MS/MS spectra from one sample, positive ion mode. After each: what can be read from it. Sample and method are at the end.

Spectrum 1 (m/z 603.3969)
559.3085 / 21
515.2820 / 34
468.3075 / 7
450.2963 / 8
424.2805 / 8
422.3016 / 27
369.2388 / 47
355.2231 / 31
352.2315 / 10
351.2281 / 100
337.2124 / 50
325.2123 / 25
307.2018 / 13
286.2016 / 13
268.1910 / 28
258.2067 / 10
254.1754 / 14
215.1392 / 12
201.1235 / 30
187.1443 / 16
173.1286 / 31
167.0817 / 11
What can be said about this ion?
Tentative formulas, best first: C29H55N4O9+ (95% of fragment height). Retention 5.5 min.

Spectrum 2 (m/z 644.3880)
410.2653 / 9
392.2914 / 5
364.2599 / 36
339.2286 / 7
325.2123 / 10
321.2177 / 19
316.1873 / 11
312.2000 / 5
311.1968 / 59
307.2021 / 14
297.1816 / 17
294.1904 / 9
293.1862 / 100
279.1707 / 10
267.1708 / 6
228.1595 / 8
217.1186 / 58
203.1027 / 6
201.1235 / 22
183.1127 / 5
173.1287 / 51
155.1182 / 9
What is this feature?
Ion C30H54N5O10+, likely [M+H]+ of C30H53N5O10; structure open. Estimated probability 0.75. Retention 5.7 min.
Peak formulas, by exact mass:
155.1182 C8H15N2O+
173.1287 C8H17N2O2+
183.1127 C9H15N2O2+
203.1027 C8H15N2O4+
217.1186 C9H17N2O4+
228.1595 C12H22NO3+
267.1708 C14H23N2O3+
279.1707 C15H23N2O3+
293.1862 C16H25N2O3+
297.1816 C15H25N2O4+
307.2021 C17H27N2O3+
311.1968 C16H27N2O4+
316.1873 C14H26N3O5+
321.2177 C18H29N2O3+
325.2123 C17H29N2O4+
339.2286 C18H31N2O4+
364.2599 C20H34N3O3+
392.2914 C22H38N3O3+
410.2653 C21H36N3O5+

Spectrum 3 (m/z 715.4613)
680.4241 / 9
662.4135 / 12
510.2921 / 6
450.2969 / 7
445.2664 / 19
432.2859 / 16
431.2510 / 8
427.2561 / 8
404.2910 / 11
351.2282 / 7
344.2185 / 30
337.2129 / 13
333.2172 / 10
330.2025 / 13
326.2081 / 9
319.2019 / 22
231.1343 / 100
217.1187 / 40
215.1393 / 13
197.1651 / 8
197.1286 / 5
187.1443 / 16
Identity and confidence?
Ion C34H63N6O10+, likely [M+NH4]+ of C34H59N5O10; structure open. Estimated probability 0.90. Retention 5.5 min.
Peak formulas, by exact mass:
187.1443 C9H19N2O2+
197.1286 C10H17N2O2+
197.1651 C11H21N2O+
215.1393 C10H19N2O3+
319.2019 C18H27N2O3+
326.2081 C16H28N3O4+
330.2025 C15H28N3O5+
333.2172 C19H29N2O3+
344.2185 C16H30N3O5+
404.2910 C23H38N3O3+
431.2510 C19H35N4O7+
432.2859 C24H38N3O4+
445.2664 C20H37N4O7+
450.2969 C24H40N3O5+
510.2921 C24H40N5O7+
662.4135 C34H56N5O8+ (loss of 2 H2O + NH3)
680.4241 C34H58N5O9+ (loss of H2O + NH3)

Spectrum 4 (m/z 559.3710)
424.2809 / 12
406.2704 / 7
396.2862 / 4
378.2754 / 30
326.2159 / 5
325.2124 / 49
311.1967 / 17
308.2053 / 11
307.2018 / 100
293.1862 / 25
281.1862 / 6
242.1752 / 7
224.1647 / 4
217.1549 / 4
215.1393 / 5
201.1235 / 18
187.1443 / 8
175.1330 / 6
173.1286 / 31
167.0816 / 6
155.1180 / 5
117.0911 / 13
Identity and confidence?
Ion formula C27H51N4O8+; adduct and structure open. This scan alone may not settle the call. Estimated probability 0.90. Retention 5.6 min.
Peak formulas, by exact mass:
117.0911 C6H13O2+
155.1180 C8H15N2O+
167.0816 C8H11N2O2+
173.1286 C8H17N2O2+
187.1443 C9H19N2O2+
215.1393 C10H19N2O3+
217.1549 C10H21N2O3+
224.1647 C13H22NO2+
242.1752 C13H24NO3+
281.1862 C15H25N2O3+
293.1862 C16H25N2O3+
307.2018 C17H27N2O3+
311.1967 C16H27N2O4+
325.2124 C17H29N2O4+
378.2754 C21H36N3O3+
396.2862 C21H38N3O4+
424.2809 C22H38N3O5+

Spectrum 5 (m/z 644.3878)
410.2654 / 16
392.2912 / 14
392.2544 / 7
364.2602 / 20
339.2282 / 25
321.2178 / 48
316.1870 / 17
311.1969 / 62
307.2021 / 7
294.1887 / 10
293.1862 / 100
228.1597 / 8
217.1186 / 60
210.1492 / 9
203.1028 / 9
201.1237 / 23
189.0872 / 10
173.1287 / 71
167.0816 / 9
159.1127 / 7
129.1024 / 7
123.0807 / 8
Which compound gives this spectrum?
Ion C30H54N5O10+, likely [M+H]+ of C30H53N5O10; structure open. Estimated probability 0.72. Retention 5.8 min.
Peak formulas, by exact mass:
123.0807 C8H11O+
129.1024 C6H13N2O+
159.1127 C7H15N2O2+
167.0816 C8H11N2O2+
173.1287 C8H17N2O2+
189.0872 C7H13N2O4+
203.1028 C8H15N2O4+
210.1492 C12H20NO2+
217.1186 C9H17N2O4+
228.1597 C12H22NO3+
293.1862 C16H25N2O3+
307.2021 C17H27N2O3+
311.1969 C16H27N2O4+
316.1870 C14H26N3O5+
321.2178 C18H29N2O3+
339.2282 C18H31N2O4+
364.2602 C20H34N3O3+
392.2544 C21H34N3O4+
392.2912 C22H38N3O3+
410.2654 C21H36N3O5+

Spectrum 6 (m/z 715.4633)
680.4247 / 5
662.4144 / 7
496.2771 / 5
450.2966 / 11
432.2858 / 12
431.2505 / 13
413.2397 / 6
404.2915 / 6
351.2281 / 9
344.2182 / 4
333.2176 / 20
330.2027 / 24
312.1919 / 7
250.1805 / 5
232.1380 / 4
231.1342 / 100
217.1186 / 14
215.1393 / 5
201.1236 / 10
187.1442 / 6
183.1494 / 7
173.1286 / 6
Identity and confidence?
Ion C34H63N6O10+, likely [M+NH4]+ of C34H59N5O10; structure open. Estimated probability 0.90. Retention 5.6 min.
Peak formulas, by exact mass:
173.1286 C8H17N2O2+
183.1494 C10H19N2O+
187.1442 C9H19N2O2+
215.1393 C10H19N2O3+
250.1805 C15H24NO2+
312.1919 C15H26N3O4+
330.2027 C15H28N3O5+
333.2176 C19H29N2O3+
344.2182 C16H30N3O5+
404.2915 C23H38N3O3+
431.2505 C19H35N4O7+
432.2858 C24H38N3O4+
450.2966 C24H40N3O5+
496.2771 C23H38N5O7+
662.4144 C34H56N5O8+ (loss of 2 H2O + NH3)
680.4247 C34H58N5O9+ (loss of H2O + NH3)

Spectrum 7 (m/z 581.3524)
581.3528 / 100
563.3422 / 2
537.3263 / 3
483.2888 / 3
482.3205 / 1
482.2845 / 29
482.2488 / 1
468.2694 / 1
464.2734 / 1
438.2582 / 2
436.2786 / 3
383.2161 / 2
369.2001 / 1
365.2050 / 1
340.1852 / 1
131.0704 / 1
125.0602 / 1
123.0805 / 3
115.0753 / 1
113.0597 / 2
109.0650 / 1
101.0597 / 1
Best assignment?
Best ion formula, uncertain: C27H50N4NaO8+. Estimated probability 0.51. Retention 5.6 min.
Peak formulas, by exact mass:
113.0597 C6H9O2+
123.0805 C8H11O+
563.3422 C27H48N4NaO7+ (loss of H2O)
581.3528 C27H50N4NaO8+ (precursor)

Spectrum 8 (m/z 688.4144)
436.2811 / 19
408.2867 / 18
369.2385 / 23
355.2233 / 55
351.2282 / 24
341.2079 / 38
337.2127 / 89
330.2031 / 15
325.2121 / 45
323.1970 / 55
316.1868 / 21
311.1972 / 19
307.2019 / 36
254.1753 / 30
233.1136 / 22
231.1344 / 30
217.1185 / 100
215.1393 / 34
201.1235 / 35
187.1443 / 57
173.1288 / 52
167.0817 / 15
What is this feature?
Best ion formula, uncertain: C32H58N5O11+. Another ion of the same compound would help confirm this. Estimated probability 0.60. Retention 5.6 min.
Peak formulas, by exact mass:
167.0817 C8H11N2O2+
173.1288 C8H17N2O2+
187.1443 C9H19N2O2+
215.1393 C10H19N2O3+
217.1185 C9H17N2O4+
231.1344 C10H19N2O4+
233.1136 C9H17N2O5+
254.1753 C14H24NO3+
307.2019 C17H27N2O3+
311.1972 C16H27N2O4+
316.1868 C14H26N3O5+
323.1970 C17H27N2O4+
325.2121 C17H29N2O4+
330.2031 C15H28N3O5+
337.2127 C18H29N2O4+
341.2079 C17H29N2O5+
351.2282 C19H31N2O4+
355.2233 C18H31N2O5+
369.2385 C19H33N2O5+
408.2867 C22H38N3O4+
436.2811 C23H38N3O5+

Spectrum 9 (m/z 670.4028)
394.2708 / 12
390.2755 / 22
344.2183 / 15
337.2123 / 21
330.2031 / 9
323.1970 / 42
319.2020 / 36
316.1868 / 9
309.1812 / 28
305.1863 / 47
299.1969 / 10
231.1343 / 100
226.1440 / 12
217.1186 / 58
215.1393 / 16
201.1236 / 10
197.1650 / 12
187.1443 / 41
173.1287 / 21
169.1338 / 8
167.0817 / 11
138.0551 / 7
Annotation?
Best ion formula, uncertain: C32H56N5O10+. Estimated probability 0.75. Retention 5.7 min.
Peak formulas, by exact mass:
138.0551 C7H8NO2+
167.0817 C8H11N2O2+
169.1338 C9H17N2O+
173.1287 C8H17N2O2+
187.1443 C9H19N2O2+
197.1650 C11H21N2O+
215.1393 C10H19N2O3+
217.1186 C9H17N2O4+
226.1440 C12H20NO3+
231.1343 C10H19N2O4+
299.1969 C15H27N2O4+
305.1863 C17H25N2O3+
309.1812 C16H25N2O4+
316.1868 C14H26N3O5+
319.2020 C18H27N2O3+
323.1970 C17H27N2O4+
330.2031 C15H28N3O5+
337.2123 C18H29N2O4+
344.2183 C16H30N3O5+
390.2755 C22H36N3O3+
394.2708 C21H36N3O4+

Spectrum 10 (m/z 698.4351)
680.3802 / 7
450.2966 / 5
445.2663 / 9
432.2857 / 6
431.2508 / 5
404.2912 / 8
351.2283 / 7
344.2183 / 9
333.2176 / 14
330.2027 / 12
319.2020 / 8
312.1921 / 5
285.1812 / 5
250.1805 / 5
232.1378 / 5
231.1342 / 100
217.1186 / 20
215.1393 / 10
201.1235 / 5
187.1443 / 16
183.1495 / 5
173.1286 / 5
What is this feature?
Best ion formula, uncertain: C34H60N5O10+. Another ion of the same compound would help confirm this. Estimated probability 0.83. Retention 5.7 min.
Peak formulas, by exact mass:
173.1286 C8H17N2O2+
183.1495 C10H19N2O+
187.1443 C9H19N2O2+
215.1393 C10H19N2O3+
217.1186 C9H17N2O4+
231.1342 C10H19N2O4+
250.1805 C15H24NO2+
285.1812 C14H25N2O4+
312.1921 C15H26N3O4+
319.2020 C18H27N2O3+
330.2027 C15H28N3O5+
333.2176 C19H29N2O3+
344.2183 C16H30N3O5+
351.2283 C19H31N2O4+
404.2912 C23H38N3O3+
431.2508 C19H35N4O7+
432.2857 C24H38N3O4+
445.2663 C20H37N4O7+
450.2966 C24H40N3O5+

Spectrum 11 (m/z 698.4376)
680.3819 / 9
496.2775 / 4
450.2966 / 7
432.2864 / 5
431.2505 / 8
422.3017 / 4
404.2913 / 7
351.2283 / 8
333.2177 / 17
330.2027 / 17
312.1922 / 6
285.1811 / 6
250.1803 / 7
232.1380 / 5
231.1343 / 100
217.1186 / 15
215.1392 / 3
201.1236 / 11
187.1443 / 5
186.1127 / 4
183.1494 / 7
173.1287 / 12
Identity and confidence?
Best ion formula, uncertain: C34H60N5O10+. Another ion of the same compound would help confirm this. Estimated probability 0.71. Retention 5.6 min.
Peak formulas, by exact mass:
173.1287 C8H17N2O2+
183.1494 C10H19N2O+
186.1127 C9H16NO3+
187.1443 C9H19N2O2+
217.1186 C9H17N2O4+
231.1343 C10H19N2O4+
250.1803 C15H24NO2+
285.1811 C14H25N2O4+
312.1922 C15H26N3O4+
330.2027 C15H28N3O5+
333.2177 C19H29N2O3+
351.2283 C19H31N2O4+
404.2913 C23H38N3O3+
431.2505 C19H35N4O7+
432.2864 C24H38N3O4+
450.2966 C24H40N3O5+

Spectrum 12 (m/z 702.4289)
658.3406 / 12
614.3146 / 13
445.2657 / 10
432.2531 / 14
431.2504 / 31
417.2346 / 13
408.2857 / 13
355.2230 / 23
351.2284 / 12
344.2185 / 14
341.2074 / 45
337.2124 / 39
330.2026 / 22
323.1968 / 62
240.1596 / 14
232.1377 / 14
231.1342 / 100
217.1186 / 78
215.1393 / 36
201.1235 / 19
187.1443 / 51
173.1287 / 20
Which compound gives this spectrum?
Not annotated. Retention 5.6 min.

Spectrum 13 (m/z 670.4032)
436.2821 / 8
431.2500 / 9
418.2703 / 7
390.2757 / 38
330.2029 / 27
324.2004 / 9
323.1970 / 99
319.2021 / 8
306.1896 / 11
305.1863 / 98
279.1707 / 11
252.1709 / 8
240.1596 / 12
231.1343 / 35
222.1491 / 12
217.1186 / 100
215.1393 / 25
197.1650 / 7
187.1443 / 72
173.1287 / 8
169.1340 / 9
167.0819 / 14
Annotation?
Best ion formula, uncertain: C32H56N5O10+. Estimated probability 0.75. Retention 5.6 min.
Peak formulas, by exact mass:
167.0819 C8H11N2O2+
169.1340 C9H17N2O+
173.1287 C8H17N2O2+
187.1443 C9H19N2O2+
197.1650 C11H21N2O+
215.1393 C10H19N2O3+
217.1186 C9H17N2O4+
222.1491 C13H20NO2+
231.1343 C10H19N2O4+
240.1596 C13H22NO3+
252.1709 C13H22N3O2+
279.1707 C15H23N2O3+
305.1863 C17H25N2O3+
319.2021 C18H27N2O3+
323.1970 C17H27N2O4+
330.2029 C15H28N3O5+
390.2757 C22H36N3O3+
418.2703 C23H36N3O4+
431.2500 C19H35N4O7+

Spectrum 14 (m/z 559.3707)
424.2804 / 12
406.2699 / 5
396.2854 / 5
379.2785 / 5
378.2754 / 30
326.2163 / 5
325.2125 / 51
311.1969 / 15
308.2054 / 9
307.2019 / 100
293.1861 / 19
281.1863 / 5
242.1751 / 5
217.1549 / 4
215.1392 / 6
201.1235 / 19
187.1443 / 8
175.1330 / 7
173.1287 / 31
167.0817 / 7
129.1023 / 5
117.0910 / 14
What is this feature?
By mass alone: 167.0817 C8H11N2O2+, 117.0910 C6H13O2+. Retention 5.7 min.

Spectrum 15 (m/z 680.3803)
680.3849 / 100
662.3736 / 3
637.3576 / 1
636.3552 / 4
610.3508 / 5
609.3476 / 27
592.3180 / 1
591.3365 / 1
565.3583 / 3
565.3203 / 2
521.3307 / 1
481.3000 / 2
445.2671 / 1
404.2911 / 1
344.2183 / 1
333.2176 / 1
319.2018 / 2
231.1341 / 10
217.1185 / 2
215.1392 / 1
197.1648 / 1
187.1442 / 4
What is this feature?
Unknown. Retention 5.7 min.

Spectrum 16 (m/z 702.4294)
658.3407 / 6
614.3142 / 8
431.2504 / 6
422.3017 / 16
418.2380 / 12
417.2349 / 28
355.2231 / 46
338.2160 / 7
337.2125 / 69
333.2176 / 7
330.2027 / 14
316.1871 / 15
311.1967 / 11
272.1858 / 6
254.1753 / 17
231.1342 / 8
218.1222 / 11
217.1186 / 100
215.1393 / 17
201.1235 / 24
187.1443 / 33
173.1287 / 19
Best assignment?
Best ion formula, uncertain: C33H60N5O11+. Another ion of the same compound would help confirm this. Estimated probability 0.75. Retention 5.6 min.
Peak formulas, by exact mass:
173.1287 C8H17N2O2+
187.1443 C9H19N2O2+
215.1393 C10H19N2O3+
217.1186 C9H17N2O4+
231.1342 C10H19N2O4+
254.1753 C14H24NO3+
311.1967 C16H27N2O4+
316.1871 C14H26N3O5+
330.2027 C15H28N3O5+
333.2176 C19H29N2O3+
337.2125 C18H29N2O4+
355.2231 C18H31N2O5+
422.3017 C23H40N3O4+

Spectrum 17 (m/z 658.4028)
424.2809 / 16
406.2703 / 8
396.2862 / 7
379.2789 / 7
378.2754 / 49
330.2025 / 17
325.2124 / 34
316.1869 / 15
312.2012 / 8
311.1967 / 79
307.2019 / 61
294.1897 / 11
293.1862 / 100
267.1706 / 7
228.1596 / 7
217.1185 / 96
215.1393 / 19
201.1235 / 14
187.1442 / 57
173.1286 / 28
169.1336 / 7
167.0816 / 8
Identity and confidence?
Tentative formulas, best first: C31H56N5O10+ (100% of fragment height). By mass alone: 167.0816 C8H11N2O2+. Retention 5.7 min.

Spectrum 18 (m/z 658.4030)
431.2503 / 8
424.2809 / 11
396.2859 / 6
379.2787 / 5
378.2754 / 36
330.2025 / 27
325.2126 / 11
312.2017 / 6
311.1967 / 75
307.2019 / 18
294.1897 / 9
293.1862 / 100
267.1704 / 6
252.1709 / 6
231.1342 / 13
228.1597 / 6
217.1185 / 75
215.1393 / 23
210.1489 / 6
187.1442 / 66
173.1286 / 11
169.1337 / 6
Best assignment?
Tentative formulas, best first: C31H56N5O10+ (100% of fragment height). By mass alone: 173.1286 C8H17N2O2+, 169.1337 C9H17N2O+. Retention 5.6 min.

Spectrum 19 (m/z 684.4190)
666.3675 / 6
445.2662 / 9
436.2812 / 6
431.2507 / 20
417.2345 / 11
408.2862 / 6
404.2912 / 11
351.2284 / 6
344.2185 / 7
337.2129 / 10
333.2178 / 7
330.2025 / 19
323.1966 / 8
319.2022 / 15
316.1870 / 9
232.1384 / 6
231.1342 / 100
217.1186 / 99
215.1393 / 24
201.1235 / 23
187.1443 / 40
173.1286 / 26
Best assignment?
Best ion formula, uncertain: C33H58N5O10+. Estimated probability 0.66. Retention 5.6 min.
Peak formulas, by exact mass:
173.1286 C8H17N2O2+
187.1443 C9H19N2O2+
215.1393 C10H19N2O3+
217.1186 C9H17N2O4+
231.1342 C10H19N2O4+
316.1870 C14H26N3O5+
319.2022 C18H27N2O3+
323.1966 C17H27N2O4+
330.2025 C15H28N3O5+
333.2178 C19H29N2O3+
337.2129 C18H29N2O4+
344.2185 C16H30N3O5+
351.2284 C19H31N2O4+
404.2912 C23H38N3O3+
408.2862 C22H38N3O4+
417.2345 C18H33N4O7+
431.2507 C19H35N4O7+
436.2812 C23H38N3O5+
445.2662 C20H37N4O7+

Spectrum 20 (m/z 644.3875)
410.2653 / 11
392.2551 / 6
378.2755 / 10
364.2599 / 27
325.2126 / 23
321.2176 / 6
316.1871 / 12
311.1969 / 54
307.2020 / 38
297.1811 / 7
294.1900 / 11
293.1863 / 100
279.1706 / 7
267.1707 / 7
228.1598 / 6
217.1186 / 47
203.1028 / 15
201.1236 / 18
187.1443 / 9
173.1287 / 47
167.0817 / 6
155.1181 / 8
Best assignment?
Ion C30H54N5O10+, likely [M+H]+ of C30H53N5O10; structure open. Estimated probability 0.75. Retention 5.6 min.
Peak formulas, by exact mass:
155.1181 C8H15N2O+
167.0817 C8H11N2O2+
173.1287 C8H17N2O2+
187.1443 C9H19N2O2+
203.1028 C8H15N2O4+
217.1186 C9H17N2O4+
228.1598 C12H22NO3+
267.1707 C14H23N2O3+
279.1706 C15H23N2O3+
293.1863 C16H25N2O3+
297.1811 C15H25N2O4+
307.2020 C17H27N2O3+
311.1969 C16H27N2O4+
316.1871 C14H26N3O5+
321.2176 C18H29N2O3+
325.2126 C17H29N2O4+
364.2599 C20H34N3O3+
378.2755 C21H36N3O3+
392.2551 C21H34N3O4+
410.2653 C21H36N3O5+

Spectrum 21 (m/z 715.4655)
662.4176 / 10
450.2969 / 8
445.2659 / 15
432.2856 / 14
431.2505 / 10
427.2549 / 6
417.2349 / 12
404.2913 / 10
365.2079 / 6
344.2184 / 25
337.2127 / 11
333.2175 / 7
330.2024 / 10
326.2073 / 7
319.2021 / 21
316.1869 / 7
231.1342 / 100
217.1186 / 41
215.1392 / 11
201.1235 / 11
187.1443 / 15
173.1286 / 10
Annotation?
Ion C34H63N6O10+, likely [M+NH4]+ of C34H59N5O10; structure open. Estimated probability 0.89. Retention 5.6 min.
Peak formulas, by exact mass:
173.1286 C8H17N2O2+
187.1443 C9H19N2O2+
215.1392 C10H19N2O3+
316.1869 C14H26N3O5+
319.2021 C18H27N2O3+
326.2073 C16H28N3O4+
330.2024 C15H28N3O5+
333.2175 C19H29N2O3+
344.2184 C16H30N3O5+
404.2913 C23H38N3O3+
417.2349 C18H33N4O7+
431.2505 C19H35N4O7+
432.2856 C24H38N3O4+
445.2659 C20H37N4O7+
450.2969 C24H40N3O5+
662.4176 C30H58N6O10+•

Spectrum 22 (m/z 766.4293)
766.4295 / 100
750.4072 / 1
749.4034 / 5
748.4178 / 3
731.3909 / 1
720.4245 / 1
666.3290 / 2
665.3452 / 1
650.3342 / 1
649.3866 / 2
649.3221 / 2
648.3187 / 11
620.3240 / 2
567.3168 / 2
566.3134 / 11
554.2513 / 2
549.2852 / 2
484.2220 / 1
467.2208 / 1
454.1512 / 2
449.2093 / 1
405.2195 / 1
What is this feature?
Neutral losses: NH3 to 749.4034, H2O to 748.4178, H2O + NH3 to 731.3909. Retention 5.7 min.

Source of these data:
Source: Streptomyces sp.
Instrument: Q Exactive
Sample metadata: material: culture extract; method: C18 reversed phase, positive mode DDA, Q Exactive; time: 14 days; extract: methanol; medium: ISP-2 agar
Dataset: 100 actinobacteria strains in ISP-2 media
Keywords: Streptomyces, Natural Products, Actinobacteria
Accession: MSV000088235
